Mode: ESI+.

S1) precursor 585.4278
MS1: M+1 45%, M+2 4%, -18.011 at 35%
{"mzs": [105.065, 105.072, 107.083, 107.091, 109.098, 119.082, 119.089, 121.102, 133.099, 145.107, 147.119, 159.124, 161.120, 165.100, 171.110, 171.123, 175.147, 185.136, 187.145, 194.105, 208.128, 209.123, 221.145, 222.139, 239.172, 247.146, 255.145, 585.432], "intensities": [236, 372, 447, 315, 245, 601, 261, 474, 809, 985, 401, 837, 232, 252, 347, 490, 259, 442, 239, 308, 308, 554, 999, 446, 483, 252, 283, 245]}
Composition C40H57O3+; not identified further. A better scan would help confirm this. Much of the strong signal is not assigned to this ion. Eluted at 3.1 min. Collision energy 20.

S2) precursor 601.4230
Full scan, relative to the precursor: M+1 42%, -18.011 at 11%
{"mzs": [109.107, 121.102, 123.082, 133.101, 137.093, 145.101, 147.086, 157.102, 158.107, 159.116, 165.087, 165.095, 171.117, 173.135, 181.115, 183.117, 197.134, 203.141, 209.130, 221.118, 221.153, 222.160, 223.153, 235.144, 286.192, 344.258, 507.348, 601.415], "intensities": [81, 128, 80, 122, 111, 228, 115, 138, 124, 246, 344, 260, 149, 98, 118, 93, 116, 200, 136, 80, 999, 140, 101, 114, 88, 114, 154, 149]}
Composition C40H57O4+; not identified further. Class: Prenol lipids. A better scan would help confirm this. Confidence 0.98. Eluted at 3.1 min. Collision energy 20.
Fragment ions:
- 133.101: C10H13+
- 145.101: C11H13+
- 157.102: C12H13+
- 159.116: C12H15+
- 171.117: C13H15+
- 183.117: C14H15+
- 197.134: C15H17+
- 203.141: C14H19O+
- 221.118: C13H17O3+
- 221.153: C14H21O2+
- 507.348: C33H47O4+ loss of C7H10

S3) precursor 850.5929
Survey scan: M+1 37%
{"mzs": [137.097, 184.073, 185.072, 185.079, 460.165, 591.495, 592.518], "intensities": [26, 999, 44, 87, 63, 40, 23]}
Likely the lipid PC 40:6;O (C48H84NO9P, [M+H]+). Confidence 0.83. Eluted at 3.1 min. Collision energy 20.
Fragment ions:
- 184.073: C5H15NO4P+

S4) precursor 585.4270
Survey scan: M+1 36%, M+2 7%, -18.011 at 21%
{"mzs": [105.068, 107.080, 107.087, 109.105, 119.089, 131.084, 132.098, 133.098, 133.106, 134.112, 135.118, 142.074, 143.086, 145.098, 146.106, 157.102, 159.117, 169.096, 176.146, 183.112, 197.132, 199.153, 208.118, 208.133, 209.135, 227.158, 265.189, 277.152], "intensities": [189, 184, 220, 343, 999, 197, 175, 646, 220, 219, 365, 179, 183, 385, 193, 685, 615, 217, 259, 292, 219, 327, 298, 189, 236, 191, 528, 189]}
Ion formula probably C40H57O3+. Much of the strong signal is not assigned to this ion. Eluted at 3.1 min. Collision energy 20.

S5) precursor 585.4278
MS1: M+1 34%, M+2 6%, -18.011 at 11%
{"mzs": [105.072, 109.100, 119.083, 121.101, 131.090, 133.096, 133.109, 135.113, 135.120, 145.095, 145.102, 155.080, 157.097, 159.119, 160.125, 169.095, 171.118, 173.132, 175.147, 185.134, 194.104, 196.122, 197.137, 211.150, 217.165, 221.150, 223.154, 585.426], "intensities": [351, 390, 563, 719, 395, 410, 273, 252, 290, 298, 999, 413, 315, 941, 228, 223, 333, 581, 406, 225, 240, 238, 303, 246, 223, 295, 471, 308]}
Composition C40H57O3+; not identified further. Much of the strong signal is not assigned to this ion. Eluted at 3.1 min. Collision energy 20.

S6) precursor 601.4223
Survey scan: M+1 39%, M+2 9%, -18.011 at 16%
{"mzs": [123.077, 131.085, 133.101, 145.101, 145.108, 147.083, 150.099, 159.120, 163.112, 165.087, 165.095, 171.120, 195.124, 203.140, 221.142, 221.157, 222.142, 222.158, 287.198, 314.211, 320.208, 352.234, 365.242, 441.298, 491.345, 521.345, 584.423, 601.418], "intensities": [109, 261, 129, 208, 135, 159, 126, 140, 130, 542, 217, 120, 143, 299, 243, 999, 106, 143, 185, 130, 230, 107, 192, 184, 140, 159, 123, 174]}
Composition C40H57O4+; not identified further. A better scan would help confirm this. Much of the strong signal is not assigned to this ion. Eluted at 3.1 min. Collision energy 20.

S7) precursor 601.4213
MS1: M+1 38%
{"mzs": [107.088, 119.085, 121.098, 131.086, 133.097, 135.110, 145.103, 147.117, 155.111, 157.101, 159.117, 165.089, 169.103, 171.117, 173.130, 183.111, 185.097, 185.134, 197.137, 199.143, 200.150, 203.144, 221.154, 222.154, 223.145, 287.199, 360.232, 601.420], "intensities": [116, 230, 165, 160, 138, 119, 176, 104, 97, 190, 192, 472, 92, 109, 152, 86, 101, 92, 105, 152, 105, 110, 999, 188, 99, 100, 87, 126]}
Composition C40H57O4+; not identified further. Class: Prenol lipids. A better scan would help confirm this. Confidence 0.97. Eluted at 3.0 min. Collision energy 20.
Fragment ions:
- 119.085: C9H11+
- 131.086: C10H11+
- 147.117: C11H15+
- 157.101: C12H13+
- 159.117: C12H15+
- 171.117: C13H15+
- 185.097: C13H13O+
- 185.134: C14H17+
- 203.144: C14H19O+
- 221.154: C14H21O2+
- 287.199: C19H27O2+
- 601.420: C40H57O4+ precursor

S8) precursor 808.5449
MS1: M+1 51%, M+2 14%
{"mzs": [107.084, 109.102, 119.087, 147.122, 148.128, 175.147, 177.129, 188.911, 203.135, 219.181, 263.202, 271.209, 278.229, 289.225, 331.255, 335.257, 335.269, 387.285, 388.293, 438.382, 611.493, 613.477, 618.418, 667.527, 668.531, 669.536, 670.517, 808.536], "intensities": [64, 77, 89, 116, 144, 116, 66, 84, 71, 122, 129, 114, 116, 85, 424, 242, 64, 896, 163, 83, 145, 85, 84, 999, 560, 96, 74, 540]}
Losses from the precursor: C2H8NO4P to 667.527. Low-mass fragments fit 109.102 C8H13+. Eluted at 3.1 min. Collision energy 20.

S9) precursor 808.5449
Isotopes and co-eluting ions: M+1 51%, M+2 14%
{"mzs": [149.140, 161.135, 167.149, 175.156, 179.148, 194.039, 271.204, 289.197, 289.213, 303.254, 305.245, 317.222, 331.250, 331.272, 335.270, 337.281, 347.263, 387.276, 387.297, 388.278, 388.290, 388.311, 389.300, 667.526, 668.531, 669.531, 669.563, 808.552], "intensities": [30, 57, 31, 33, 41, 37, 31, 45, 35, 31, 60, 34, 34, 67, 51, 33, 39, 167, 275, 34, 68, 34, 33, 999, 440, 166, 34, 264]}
Ion formula probably C45H79NO9P+. A better scan would help confirm this. Eluted at 3.1 min. Collision energy 20.

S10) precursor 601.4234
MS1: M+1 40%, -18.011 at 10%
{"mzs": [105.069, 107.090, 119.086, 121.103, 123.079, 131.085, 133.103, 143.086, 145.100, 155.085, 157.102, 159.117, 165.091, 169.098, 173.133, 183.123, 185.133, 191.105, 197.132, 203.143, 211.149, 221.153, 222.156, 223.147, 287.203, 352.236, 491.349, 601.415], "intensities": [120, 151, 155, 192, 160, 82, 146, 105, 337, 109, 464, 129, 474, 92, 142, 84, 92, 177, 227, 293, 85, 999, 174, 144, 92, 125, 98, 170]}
Ion formula probably C40H57O4+. Class: Prenol lipids. Confidence 0.86. Eluted at 3.1 min. Collision energy 20.
Fragment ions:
- 105.069: C8H9+
- 119.086: C9H11+
- 123.079: C8H11O+
- 131.085: C10H11+
- 133.103: C10H13+
- 143.086: C11H11+
- 145.100: C11H13+
- 155.085: C12H11+
- 157.102: C12H13+
- 159.117: C12H15+
- 165.091: C10H13O2+
- 173.133: C13H17+
- 185.133: C14H17+
- 191.105: C12H15O2+
- 197.132: C15H17+
- 203.143: C14H19O+
- 211.149: C16H19+
- 221.153: C14H21O2+
- 223.147: C17H19+
- 287.203: C19H27O2+
- 491.349: C33H47O3+ loss of C7H10O

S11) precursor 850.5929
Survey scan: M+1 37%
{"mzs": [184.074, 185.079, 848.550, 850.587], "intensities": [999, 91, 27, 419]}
Likely the lipid PC 40:6;O (C48H84NO9P, [M+H]+). Confidence 0.83. Eluted at 3.1 min. Collision energy 20.

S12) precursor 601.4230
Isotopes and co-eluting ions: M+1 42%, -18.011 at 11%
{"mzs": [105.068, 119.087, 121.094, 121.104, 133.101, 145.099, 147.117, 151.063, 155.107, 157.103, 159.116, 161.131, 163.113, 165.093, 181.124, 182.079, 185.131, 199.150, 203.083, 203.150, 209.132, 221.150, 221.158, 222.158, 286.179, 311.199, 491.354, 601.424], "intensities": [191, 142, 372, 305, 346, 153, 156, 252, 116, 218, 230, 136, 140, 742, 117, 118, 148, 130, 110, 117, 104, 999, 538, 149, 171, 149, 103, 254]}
Composition C40H57O4+; not identified further. A better scan would help confirm this. Much of the strong signal is not assigned to this ion. Eluted at 3.1 min. Collision energy 20.

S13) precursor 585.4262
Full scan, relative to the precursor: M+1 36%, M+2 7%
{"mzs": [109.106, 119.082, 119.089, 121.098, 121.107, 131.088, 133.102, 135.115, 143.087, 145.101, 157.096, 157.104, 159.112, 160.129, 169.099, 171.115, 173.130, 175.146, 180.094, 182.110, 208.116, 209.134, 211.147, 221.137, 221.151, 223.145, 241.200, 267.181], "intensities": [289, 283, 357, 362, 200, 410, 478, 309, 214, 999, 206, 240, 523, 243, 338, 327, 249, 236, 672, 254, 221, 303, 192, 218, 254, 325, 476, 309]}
Ion formula probably C40H57O3+. Much of the strong signal is not assigned to this ion. Eluted at 3.1 min. Collision energy 20.

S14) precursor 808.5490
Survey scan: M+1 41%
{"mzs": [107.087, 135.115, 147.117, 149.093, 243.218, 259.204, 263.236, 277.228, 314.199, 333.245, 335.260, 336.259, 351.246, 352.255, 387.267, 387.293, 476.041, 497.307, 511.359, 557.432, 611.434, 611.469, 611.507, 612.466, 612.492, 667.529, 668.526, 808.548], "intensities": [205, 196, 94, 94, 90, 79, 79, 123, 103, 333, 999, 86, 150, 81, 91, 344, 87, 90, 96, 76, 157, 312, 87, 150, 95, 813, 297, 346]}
Tentatively the lipid PE 40:6;O (C45H78NO9P, [M+H]+). A better scan would help confirm this. Confidence 0.69. Eluted at 3.1 min. Collision energy 20.
Fragment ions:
- 135.115: C10H15+
- 147.117: C11H15+
- 259.204: C18H27O+
- 263.236: C18H31O+
- 314.199: C16H28NO5+
- 335.260: C21H35O3+
- 557.432: C32H62O5P+
- 667.529: C43H71O5+ loss of C2H8NO4P
- 808.548: C45H79NO9P+ precursor

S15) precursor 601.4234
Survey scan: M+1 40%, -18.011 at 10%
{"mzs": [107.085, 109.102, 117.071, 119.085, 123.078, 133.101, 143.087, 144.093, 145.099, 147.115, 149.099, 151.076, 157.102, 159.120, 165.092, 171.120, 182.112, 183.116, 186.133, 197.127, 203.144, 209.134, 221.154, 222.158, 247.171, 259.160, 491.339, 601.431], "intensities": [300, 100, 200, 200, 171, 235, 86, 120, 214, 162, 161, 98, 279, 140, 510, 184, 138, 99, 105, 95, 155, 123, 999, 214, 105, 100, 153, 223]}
Composition C40H57O4+; not identified further. Class: Prenol lipids. A better scan would help confirm this. Confidence 0.98. Eluted at 3.1 min. Collision energy 20.
Fragment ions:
- 107.085: C8H11+
- 109.102: C8H13+
- 117.071: C9H9+
- 119.085: C9H11+
- 133.101: C10H13+
- 143.087: C11H11+
- 147.115: C11H15+
- 151.076: C9H11O2+
- 157.102: C12H13+
- 165.092: C10H13O2+
- 183.116: C14H15+
- 203.144: C14H19O+
- 209.134: C16H17+
- 221.154: C14H21O2+
- 247.171: C16H23O2+
- 601.431: C40H57O4+ precursor

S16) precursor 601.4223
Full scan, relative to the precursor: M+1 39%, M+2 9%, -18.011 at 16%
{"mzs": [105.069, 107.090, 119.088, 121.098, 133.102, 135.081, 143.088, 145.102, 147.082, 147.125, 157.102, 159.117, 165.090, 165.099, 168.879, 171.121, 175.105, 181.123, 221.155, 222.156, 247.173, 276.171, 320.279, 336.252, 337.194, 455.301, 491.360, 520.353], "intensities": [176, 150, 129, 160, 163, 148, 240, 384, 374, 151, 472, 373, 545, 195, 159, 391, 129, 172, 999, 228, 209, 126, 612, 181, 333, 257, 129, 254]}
Composition C40H57O4+; not identified further. Class: Prenol lipids. A better scan would help confirm this. Confidence 0.97. Eluted at 3.1 min. Collision energy 20.
Fragment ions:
- 105.069: C8H9+
- 133.102: C10H13+
- 135.081: C9H11O+
- 145.102: C11H13+
- 147.082: C10H11O+
- 157.102: C12H13+
- 159.117: C12H15+
- 165.090: C10H13O2+
- 181.123: C11H17O2+
- 221.155: C14H21O2+

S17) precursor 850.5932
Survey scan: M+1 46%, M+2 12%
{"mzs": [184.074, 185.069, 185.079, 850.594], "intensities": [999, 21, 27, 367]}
Likely the lipid PC 40:6;O (C48H84NO9P, [M+H]+). Confidence 0.84. Eluted at 3.1 min. Collision energy 20.

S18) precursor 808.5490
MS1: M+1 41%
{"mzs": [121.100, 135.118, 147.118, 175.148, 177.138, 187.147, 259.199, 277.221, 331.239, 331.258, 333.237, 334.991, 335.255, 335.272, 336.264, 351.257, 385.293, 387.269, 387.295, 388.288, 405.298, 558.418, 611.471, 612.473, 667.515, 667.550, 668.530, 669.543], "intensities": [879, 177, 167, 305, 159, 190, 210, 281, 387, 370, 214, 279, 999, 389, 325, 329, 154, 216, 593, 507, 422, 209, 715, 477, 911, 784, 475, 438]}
Ion formula probably C45H79NO9P+. A better scan would help confirm this. Confidence 0.73. Eluted at 3.1 min. Collision energy 20.
Fragment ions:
- 135.118: C10H15+
- 147.118: C11H15+
- 175.148: C13H19+
- 187.147: C14H19+
- 335.255: C21H35O3+
- 336.264: C17H39NO3P+
- 405.298: C25H41O4+

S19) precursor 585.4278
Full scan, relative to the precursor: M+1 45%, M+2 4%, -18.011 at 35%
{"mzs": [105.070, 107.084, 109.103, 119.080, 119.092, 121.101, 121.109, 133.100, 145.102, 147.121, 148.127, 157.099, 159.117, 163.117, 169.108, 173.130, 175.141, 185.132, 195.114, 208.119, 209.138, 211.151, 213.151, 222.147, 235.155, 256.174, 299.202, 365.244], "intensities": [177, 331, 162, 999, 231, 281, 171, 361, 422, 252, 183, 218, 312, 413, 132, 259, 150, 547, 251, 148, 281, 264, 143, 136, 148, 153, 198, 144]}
Ion formula probably C40H57O3+. Much of the strong signal is not assigned to this ion. Eluted at 3.1 min. Collision energy 20.

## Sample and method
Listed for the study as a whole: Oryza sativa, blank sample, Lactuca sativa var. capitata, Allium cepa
Acquired on: Waters Xevo G2 Q-Tof
Sample: organism: Lactuca sativa var. capitata; cultivar: Berkeley; tissue: leaf, stem; growth med: soil (promix and vermiculite)
Study: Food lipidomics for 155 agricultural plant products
